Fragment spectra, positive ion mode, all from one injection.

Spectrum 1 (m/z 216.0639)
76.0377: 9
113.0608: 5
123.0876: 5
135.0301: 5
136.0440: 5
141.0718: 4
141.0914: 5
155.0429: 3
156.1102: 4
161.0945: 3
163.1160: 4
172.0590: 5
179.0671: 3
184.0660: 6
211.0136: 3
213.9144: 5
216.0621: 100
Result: The ion is C10H11NNaO3+. Another ion of the same compound would help confirm this. Elutes at 3.1 min.

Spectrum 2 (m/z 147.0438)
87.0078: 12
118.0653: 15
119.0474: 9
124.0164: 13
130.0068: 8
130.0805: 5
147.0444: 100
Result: Tentative composition C9H7O2+. This scan alone may not settle the call. Elutes at 3.3 min.

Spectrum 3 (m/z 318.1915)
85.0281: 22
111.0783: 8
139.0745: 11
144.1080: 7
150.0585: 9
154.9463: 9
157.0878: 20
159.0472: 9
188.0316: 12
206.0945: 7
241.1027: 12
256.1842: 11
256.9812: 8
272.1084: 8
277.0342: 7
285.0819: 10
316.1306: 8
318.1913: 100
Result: Tentative composition C15H28NO6+. The call may need more than this one scan. Elutes at 3.4 min.

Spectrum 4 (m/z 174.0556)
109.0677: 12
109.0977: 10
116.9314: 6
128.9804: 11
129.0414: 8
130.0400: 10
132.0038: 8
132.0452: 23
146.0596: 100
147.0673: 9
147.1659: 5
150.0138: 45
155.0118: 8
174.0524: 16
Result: Likely formula C10H7NO2 ([M+H]+, ion C10H8NO2+). This scan alone may not settle the call. Elutes at 3.5 min.
Peak assignments: 132.0452 = C8H6NO+; 146.0596 = C9H8NO+

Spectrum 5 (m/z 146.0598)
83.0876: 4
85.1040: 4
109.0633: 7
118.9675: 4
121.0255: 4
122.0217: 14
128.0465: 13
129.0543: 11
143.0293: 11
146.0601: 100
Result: Tentative composition C9H8NO+. May be an in-source fragment. Elutes at 3.5 min.

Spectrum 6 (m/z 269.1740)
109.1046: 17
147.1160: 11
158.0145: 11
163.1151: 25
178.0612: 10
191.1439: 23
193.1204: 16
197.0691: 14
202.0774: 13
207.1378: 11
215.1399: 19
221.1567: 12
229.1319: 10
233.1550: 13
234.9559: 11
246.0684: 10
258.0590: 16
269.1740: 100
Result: Tentative composition C15H25O4+. The call may need more than this one scan. Elutes at 3.5 min.

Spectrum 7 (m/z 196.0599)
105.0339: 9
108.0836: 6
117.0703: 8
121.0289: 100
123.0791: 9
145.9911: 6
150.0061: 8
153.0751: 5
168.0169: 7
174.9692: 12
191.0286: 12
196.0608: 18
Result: Tentative composition C9H10NO4+. Elutes at 3.5 min.
Peak assignments: 105.0339 = C7H5O+; 121.0289 = C7H5O2+; 196.0608 = C9H10NO4+ (precursor)

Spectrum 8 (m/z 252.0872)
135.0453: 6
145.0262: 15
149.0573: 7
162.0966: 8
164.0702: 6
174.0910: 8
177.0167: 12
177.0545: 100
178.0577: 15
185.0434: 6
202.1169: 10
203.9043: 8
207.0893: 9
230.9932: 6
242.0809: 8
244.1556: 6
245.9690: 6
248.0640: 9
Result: Tentative composition C12H14NO5+. Likely class: Carboxylic acids and derivatives. Elutes at 3.5 min.
Peak assignments: 135.0453 = C8H7O2+; 164.0702 = C9H10NO2+; 174.0910 = C11H12NO+; 177.0545 = C10H9O3+; 185.0434 = C8H9O5+

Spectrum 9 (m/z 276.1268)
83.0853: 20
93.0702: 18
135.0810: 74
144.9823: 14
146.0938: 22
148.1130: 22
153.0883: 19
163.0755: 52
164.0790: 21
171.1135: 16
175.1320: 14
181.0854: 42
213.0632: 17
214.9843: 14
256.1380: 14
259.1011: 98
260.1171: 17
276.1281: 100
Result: Tentative composition C12H22NO4S+. Elutes at 3.6 min.
Peak assignments: 83.0853 = C6H11+; 93.0702 = C7H9+; 135.0810 = C9H11O+; 144.9823 = C4H3NO3S+•; 148.1130 = C10H14N+; 163.0755 = C10H11O2+; 175.1320 = C9H19O3+; 181.0854 = C10H13O3+; 259.1011 = C12H19O4S+; 276.1281 = C12H22NO4S+ (precursor)

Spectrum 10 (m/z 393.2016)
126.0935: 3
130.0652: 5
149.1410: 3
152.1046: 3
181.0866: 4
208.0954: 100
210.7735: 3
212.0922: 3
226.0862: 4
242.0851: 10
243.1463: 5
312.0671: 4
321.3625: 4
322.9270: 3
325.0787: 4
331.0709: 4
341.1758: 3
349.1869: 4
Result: No annotation. Elutes at 3.6 min.

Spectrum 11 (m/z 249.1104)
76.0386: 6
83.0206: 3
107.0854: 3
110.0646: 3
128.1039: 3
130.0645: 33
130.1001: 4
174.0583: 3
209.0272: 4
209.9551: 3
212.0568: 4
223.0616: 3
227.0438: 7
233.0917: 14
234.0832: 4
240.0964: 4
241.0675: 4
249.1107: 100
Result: Unassigned. Elutes at 3.7 min.

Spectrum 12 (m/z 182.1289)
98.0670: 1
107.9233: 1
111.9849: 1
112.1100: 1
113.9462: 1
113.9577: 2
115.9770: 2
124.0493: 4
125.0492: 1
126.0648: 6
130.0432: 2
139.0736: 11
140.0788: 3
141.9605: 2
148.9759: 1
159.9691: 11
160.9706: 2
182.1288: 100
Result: Tentative composition C9H16N3O+. Elutes at 3.7 min.

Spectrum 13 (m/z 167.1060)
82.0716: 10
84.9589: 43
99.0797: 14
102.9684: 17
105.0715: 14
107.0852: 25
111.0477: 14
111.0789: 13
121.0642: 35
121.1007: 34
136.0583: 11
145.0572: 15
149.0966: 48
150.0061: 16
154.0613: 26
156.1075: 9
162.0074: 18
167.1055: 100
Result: The ion is C10H15O2+. Elutes at 3.7 min.

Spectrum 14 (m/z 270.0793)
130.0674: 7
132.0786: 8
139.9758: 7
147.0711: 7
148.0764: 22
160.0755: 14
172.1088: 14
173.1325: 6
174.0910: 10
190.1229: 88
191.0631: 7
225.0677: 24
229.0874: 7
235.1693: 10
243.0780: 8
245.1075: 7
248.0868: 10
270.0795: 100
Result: Formula candidates: C12H16NO4S+ (48% of fragment height). Mass differences fit SO3 to 190.1229. Elutes at 3.7 min.

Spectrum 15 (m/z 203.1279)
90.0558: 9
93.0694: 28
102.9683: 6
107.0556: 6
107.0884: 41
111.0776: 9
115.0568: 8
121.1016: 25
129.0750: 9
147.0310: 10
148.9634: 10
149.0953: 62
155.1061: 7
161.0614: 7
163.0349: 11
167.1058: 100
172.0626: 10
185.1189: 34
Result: The ion is C10H19O4+. This scan alone may not settle the call. Elutes at 3.7 min.
Peak assignments: 93.0694 = C7H9+; 121.1016 = C9H13+; 149.0953 = C10H13O+; 155.1061 = C9H15O2+; 167.1058 = C10H15O2+; 185.1189 = C10H17O3+

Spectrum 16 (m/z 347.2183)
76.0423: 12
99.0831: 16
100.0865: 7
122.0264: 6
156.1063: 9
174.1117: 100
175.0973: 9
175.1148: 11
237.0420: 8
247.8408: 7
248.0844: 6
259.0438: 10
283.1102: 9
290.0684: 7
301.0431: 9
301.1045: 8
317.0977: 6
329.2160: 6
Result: Tentative composition C16H31N2O6+. Elutes at 3.7 min.
Peak assignments: 174.1117 = C8H16NO3+; 175.0973 = C8H15O4+

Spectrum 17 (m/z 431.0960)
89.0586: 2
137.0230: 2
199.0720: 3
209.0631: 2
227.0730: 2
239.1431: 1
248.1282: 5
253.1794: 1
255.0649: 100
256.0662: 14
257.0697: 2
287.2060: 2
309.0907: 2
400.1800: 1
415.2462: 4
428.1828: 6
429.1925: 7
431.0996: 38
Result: Tentative composition C21H19O10+. This scan alone may not settle the call. Elutes at 3.8 min.
Possible structures for C21H18O10 [M+H]+ (probability): daidzein-7-o-glucuronide, O=C(O)C1OC(Oc2ccc3c(=O)c(-c4ccc(O)cc4)coc3c2)C(O)C(O)C1O 29%; Daidzein 4'-O-glucuronide, O=C(O)C1OC(Oc2ccc(-c3coc4cc(O)ccc4c3=O)cc2)C(O)C(O)C1O 3%; something else 68%
Peak assignments: 255.0649 = C15H11O4+; 431.0996 = C21H19O10+ (precursor)

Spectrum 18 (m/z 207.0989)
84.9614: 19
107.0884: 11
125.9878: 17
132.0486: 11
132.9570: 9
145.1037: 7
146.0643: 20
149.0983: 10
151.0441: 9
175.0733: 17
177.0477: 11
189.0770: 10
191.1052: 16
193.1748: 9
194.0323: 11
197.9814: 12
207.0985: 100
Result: Tentative composition C10H16NaO3+. Another ion of the same compound would help confirm this. Elutes at 4.0 min.

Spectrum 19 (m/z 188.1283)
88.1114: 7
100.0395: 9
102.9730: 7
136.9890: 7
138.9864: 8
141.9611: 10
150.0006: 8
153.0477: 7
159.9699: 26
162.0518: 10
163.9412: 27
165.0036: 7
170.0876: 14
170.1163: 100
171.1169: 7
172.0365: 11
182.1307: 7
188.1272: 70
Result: The ion is C9H18NO3+. Elutes at 4.0 min.

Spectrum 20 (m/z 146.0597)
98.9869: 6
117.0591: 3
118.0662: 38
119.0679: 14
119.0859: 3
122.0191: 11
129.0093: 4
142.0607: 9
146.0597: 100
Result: The ion is C9H8NO+. This scan alone may not settle the call. Elutes at 4.1 min.

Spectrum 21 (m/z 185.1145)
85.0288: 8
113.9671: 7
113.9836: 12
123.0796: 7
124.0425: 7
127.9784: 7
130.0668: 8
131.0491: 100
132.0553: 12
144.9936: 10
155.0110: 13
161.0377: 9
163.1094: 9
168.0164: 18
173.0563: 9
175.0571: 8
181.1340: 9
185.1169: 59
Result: Not annotated. Elutes at 4.1 min.

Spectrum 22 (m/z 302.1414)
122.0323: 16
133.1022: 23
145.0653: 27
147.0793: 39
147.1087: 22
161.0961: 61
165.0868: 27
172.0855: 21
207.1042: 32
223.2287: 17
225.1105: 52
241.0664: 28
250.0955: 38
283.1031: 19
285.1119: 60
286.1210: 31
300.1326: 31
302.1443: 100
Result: No annotation. Elutes at 4.1 min.

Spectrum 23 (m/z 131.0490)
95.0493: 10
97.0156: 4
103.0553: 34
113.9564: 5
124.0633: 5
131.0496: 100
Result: The ion is C9H7O+. Elutes at 4.2 min.
Possible structures (probability): Cinnamic acid, O=C(O)C=Cc1ccccc1 as [M+H-H2O]+ 30%; 5H-cyclopropa[f][2]benzofuran, c1occ2cc3c(cc12)C3 as [M+H]+ 5%; 2H-cyclopropa[g][1]benzofuran, C1=c2ccc3c(c21)OCC=3 as [M+H]+ 4%; something else 61%
Peak assignments: 103.0553 = C8H7+; 131.0496 = C9H7O+ (precursor)

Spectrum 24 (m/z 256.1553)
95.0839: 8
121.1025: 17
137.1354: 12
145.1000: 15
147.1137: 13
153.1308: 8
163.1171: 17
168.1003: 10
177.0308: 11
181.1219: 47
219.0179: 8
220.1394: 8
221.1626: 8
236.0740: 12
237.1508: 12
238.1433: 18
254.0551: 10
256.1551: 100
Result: Tentative composition C13H22NO4+. Elutes at 4.3 min.

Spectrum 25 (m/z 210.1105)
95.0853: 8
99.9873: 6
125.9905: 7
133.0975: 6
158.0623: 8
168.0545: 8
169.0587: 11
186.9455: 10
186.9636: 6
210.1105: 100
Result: The ion is C9H17NNaO3+. Another ion of the same compound would help confirm this. Elutes at 4.3 min.

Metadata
Organism or sample type: Mus musculus
Instrument: maXis
Preparation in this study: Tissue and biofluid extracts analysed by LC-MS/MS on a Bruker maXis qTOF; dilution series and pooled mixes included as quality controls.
Material: urine
Treatment: saline, Streptococcus
Title: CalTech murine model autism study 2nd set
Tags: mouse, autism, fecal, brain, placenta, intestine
